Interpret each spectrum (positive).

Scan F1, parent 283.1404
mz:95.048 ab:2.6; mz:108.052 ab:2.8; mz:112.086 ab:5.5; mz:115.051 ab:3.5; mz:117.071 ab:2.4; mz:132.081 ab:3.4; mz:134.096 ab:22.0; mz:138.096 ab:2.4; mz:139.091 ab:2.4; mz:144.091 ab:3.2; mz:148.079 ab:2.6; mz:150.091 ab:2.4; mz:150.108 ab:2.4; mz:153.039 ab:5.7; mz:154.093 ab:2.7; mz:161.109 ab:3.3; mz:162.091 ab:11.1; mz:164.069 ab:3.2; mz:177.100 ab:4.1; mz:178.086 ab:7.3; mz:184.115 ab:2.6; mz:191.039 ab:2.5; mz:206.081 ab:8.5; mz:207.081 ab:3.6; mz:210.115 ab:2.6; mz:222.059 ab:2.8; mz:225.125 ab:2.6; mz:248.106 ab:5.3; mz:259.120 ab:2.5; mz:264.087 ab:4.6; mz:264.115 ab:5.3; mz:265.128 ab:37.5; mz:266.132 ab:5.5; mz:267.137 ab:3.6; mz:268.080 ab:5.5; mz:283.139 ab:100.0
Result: Formula candidates: C12H19N4O4+, score 0.52. Top candidate: [M+H]+ of C12H18N4O4. Assuming C12H19N4O4+: fragment formulas: 265.128 C12H17N4O3+, 206.081 C11H12NO3+, 178.086 C10H12NO2+, 162.091 C10H12NO+, 150.091 C9H12NO+, 134.096 C9H12N+, 132.081 C9H10N+, 112.086 C5H10N3+, 95.048 C6H7O+. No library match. RT 33 s.

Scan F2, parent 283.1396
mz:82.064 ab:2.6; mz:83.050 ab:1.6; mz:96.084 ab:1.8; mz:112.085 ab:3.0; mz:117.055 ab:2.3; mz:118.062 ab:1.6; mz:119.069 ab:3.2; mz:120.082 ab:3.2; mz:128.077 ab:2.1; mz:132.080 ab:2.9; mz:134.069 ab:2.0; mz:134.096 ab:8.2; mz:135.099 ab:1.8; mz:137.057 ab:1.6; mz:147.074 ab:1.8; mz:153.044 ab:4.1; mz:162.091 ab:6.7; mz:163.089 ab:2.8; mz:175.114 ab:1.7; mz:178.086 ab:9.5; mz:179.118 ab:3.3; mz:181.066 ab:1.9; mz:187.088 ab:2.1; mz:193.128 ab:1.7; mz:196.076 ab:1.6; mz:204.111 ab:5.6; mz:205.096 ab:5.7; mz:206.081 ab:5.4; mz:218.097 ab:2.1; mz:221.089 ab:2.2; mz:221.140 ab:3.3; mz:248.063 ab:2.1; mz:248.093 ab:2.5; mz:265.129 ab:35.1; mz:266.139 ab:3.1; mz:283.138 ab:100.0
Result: Neutral losses: H2O to 265.129. Formula candidates: C12H19N4O4+, score 0.90. Top candidate: [M+H]+ of C12H18N4O4. Assuming C12H19N4O4+: peaks explained: 265.129 C12H17N4O3+, 221.140 C11H17N4O+, 206.081 C11H12NO3+, 205.096 C11H13N2O2+, 179.118 C10H15N2O+, 178.086 C10H12NO2+, 162.091 C10H12NO+, 134.096 C9H12N+, 132.080 C9H10N+, 119.069 C5H11O3+, 117.055 C5H9O3+, 83.050 C5H7O+, 82.064 C5H8N+. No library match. RT 35 s.

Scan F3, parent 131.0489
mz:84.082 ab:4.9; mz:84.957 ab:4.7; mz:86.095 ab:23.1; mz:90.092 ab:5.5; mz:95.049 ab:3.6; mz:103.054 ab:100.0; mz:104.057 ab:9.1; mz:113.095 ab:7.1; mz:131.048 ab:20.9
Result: Neutral losses: CO to 103.054. By mass alone: 103.054 C8H7+. Formula: undetermined. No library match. RT 42 s.

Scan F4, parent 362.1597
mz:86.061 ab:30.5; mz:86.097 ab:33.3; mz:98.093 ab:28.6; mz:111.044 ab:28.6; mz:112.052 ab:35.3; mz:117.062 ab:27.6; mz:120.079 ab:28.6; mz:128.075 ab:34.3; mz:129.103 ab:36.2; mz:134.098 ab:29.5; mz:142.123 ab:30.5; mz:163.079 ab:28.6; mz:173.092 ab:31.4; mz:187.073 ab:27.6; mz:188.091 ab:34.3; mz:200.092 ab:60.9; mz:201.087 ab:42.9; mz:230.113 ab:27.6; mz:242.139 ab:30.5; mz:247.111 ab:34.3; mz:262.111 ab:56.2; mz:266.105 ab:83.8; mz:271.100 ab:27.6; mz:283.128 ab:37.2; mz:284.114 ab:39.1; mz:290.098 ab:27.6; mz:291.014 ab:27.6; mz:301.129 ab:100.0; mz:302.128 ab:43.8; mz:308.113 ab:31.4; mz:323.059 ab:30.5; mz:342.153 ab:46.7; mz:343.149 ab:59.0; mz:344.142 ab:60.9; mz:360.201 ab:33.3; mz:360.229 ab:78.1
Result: Neutral losses: HF to 342.153, C6H6 to 284.114. By mass alone: 129.103 C6H13N2O+, 111.044 C6H7O2+. Formula: undetermined. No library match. RT 42 s.

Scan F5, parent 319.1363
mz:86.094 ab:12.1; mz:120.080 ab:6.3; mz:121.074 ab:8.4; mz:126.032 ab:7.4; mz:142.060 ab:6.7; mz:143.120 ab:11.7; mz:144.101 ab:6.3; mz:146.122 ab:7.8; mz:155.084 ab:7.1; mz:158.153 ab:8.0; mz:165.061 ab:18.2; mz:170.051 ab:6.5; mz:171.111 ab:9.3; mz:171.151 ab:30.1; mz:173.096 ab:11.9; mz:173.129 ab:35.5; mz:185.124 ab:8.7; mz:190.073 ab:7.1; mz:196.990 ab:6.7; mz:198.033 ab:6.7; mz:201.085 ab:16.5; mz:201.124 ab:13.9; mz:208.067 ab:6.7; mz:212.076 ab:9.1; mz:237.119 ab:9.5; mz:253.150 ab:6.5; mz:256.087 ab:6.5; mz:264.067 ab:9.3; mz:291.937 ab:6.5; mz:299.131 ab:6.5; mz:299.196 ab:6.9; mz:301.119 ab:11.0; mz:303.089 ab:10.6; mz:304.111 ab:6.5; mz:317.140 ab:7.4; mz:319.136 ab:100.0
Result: Neutral losses: HF to 299.131. By mass alone: 173.129 C8H17N2O2+. Formula: undetermined. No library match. RT 45 s.

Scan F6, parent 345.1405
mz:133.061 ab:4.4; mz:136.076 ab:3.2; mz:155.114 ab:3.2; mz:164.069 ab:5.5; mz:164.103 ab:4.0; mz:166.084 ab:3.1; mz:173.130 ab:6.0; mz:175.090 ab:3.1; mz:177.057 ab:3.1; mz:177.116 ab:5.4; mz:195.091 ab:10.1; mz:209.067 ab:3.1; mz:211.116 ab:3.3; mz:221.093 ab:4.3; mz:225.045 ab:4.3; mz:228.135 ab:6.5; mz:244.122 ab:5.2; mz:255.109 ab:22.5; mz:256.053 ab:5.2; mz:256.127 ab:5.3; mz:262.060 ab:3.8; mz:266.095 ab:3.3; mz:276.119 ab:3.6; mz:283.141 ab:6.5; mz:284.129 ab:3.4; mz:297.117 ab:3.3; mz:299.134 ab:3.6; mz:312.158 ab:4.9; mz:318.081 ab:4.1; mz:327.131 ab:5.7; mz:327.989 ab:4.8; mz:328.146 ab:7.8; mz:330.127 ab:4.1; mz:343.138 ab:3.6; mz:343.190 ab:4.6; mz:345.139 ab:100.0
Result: Neutral losses: H2O to 327.131, CH2O2 to 299.134. Formula: undetermined. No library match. RT 45 s.

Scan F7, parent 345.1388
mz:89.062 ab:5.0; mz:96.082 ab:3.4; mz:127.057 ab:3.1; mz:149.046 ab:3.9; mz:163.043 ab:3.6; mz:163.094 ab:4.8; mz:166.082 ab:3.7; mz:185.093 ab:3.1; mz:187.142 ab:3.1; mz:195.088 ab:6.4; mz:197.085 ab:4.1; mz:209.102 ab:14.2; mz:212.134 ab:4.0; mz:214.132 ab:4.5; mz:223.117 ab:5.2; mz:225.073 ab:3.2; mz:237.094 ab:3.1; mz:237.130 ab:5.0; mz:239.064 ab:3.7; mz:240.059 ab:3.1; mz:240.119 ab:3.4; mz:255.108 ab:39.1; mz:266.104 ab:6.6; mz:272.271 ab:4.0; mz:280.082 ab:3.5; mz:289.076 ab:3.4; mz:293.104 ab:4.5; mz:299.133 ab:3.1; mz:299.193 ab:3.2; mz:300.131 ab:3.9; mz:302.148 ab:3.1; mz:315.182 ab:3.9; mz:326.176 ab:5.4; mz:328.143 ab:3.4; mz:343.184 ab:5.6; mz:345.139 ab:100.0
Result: Ion formula probably C12H25O11+. RT 46 s.

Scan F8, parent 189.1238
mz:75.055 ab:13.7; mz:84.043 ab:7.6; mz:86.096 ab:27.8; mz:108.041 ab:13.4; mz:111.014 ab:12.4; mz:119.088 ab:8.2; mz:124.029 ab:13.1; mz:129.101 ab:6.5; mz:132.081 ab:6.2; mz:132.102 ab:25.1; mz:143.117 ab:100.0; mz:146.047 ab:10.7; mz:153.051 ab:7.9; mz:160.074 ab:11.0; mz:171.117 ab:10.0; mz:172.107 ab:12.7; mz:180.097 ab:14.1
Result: C8H17N2O3+; most likely C8H16N2O3 as [M+H]+. No structure assigned. Likely class: Carboxylic acids and derivatives. A better scan would help confirm this. Estimated probability 0.90. RT 47 s.
Chance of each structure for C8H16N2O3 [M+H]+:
- Gly-Leu, CC(C)CC(NC(=O)CN)C(=O)O 30%
- Gly-Ile, CCC(C)C(NC(=O)CN)C(=O)O 9%
- other 61%
Peak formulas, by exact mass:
- m/z 143.117 C7H15N2O+ (CH2O2 lost)
- m/z 132.102 C6H14NO2+ (C2H3NO lost)
- m/z 129.101 C6H13N2O+ (C2H4O2 lost)
- m/z 86.096 C5H12N+ (C3H5NO3 lost)
- m/z 75.055 C2H7N2O+ (C6H10O2 lost)

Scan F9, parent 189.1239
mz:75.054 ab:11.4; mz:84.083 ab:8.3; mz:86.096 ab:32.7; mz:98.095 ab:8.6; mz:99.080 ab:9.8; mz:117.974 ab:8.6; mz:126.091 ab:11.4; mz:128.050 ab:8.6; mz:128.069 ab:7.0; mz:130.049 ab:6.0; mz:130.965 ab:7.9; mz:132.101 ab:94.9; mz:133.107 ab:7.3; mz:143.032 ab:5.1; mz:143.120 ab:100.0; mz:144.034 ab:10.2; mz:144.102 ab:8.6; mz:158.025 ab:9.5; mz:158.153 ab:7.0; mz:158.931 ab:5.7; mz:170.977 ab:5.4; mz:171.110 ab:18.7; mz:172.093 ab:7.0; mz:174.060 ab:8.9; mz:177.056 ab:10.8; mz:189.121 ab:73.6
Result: By mass alone: 132.101 C6H14NO2+, 126.091 C7H12NO+, 99.080 C6H11O+. Formula: undetermined. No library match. RT 47 s.

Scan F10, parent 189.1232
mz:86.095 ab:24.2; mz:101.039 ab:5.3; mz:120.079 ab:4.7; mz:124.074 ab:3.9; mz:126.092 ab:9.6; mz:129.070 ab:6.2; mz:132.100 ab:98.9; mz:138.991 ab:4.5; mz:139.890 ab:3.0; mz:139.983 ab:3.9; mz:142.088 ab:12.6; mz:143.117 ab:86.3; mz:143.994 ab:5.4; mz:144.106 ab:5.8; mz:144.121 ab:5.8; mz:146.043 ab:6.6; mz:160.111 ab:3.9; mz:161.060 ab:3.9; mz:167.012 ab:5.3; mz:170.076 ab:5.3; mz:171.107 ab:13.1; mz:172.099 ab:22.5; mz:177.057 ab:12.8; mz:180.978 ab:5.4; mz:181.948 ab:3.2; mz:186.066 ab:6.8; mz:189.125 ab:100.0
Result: Neutral losses: CH2O2 to 143.117. Formula: undetermined. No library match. RT 49 s.

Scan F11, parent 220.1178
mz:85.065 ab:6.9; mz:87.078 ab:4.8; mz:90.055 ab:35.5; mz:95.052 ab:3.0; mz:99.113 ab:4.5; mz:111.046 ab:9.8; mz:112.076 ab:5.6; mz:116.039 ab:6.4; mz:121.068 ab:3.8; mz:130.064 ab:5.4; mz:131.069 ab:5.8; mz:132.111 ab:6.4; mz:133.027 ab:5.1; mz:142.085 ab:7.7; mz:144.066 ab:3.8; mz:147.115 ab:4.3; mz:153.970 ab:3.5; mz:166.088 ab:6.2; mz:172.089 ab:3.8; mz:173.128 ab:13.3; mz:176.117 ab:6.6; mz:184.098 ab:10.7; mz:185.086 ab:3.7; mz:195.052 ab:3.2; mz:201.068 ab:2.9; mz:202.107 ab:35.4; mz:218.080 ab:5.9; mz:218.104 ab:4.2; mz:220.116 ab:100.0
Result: Neutral losses: H2O to 202.107, 2 H2O to 184.098. By mass alone: 90.055 C3H8NO2+. Formula: undetermined. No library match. RT 50 s.

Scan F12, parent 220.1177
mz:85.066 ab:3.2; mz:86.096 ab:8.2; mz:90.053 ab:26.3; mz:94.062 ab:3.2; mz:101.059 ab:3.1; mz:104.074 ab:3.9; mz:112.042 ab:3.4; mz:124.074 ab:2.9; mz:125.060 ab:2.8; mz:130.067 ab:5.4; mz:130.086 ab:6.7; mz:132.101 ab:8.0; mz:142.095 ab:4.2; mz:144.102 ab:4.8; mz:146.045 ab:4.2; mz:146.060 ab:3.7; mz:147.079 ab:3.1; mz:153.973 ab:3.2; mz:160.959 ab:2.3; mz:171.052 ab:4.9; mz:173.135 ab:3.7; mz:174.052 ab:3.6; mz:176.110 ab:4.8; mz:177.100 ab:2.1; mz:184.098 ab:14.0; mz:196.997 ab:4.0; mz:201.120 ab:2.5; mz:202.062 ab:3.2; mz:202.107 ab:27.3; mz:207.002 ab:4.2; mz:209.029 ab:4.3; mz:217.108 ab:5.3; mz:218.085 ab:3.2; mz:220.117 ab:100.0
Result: Tentatively pantothenic acid, CC(C)(CO)C(O)C(=O)NCCC(=O)O (C9H17NO5, [M+H]+). RT 51 s.

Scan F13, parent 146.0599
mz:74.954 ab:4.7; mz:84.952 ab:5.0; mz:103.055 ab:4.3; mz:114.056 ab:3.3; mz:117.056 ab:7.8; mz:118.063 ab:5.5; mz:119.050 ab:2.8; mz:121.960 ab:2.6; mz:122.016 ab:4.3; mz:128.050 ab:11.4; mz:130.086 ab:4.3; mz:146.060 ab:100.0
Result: The ion is C9H8NO+. RT 56 s.

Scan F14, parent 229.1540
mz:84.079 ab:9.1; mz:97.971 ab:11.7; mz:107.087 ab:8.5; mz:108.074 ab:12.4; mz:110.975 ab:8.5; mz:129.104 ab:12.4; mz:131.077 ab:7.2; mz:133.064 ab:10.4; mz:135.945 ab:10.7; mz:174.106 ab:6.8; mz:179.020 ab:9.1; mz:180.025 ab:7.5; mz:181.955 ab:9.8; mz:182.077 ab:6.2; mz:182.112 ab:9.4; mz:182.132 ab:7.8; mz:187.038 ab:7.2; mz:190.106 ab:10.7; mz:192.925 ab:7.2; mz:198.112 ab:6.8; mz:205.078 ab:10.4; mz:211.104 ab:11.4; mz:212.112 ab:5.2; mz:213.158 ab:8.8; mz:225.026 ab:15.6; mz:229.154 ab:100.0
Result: Ion formula probably C11H21N2O3+. A better scan would help confirm this. RT 58 s.

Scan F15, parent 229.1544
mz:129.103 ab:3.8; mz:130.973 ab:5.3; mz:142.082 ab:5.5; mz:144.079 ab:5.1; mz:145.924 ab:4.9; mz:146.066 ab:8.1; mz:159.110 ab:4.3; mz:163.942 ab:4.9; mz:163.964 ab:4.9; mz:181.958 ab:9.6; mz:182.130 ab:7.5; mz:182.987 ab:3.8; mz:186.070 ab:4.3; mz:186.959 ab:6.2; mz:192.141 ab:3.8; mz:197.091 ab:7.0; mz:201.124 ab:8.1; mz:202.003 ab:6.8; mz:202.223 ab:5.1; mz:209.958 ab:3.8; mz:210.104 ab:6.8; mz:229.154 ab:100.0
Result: Ion formula probably C11H21N2O3+. A better scan would help confirm this. RT 59 s.

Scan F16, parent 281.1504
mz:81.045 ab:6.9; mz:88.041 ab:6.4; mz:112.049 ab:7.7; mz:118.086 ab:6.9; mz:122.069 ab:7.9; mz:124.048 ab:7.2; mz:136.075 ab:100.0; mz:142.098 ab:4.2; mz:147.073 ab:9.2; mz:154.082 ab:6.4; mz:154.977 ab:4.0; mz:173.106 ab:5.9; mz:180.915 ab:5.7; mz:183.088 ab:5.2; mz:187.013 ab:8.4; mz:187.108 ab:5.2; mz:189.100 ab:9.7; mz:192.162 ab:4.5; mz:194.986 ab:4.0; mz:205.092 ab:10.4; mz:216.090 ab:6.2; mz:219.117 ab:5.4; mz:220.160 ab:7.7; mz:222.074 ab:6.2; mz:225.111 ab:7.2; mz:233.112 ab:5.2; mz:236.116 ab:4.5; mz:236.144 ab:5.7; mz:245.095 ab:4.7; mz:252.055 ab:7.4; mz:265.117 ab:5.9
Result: C14H21N2O4+; most likely C14H20N2O4 as [M+H]+. No structure assigned. A better scan would help confirm this. Estimated probability 0.78. RT 65 s.
Peak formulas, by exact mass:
- m/z 265.117 C13H17N2O4+ (CH4 lost)
- m/z 225.111 C12H17O4+ (C2H4N2 lost)
- m/z 187.108 C8H15N2O3+ (C6H6O lost)
- m/z 173.106 C11H13N2+ (C3H8O4 lost)
- m/z 136.075 C8H10NO+ (C6H11NO3 lost)
- m/z 118.086 C5H12NO2+ (C9H9NO2 lost)
- m/z 81.045 C4H5N2+

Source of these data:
Sample origin: Homo sapiens
MS platform: maXis
Study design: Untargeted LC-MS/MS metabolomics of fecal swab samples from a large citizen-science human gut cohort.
Material: feces
Extract: 90% ethanol, resuspended in 50% methanol
Title: AmericanGut3K dataset
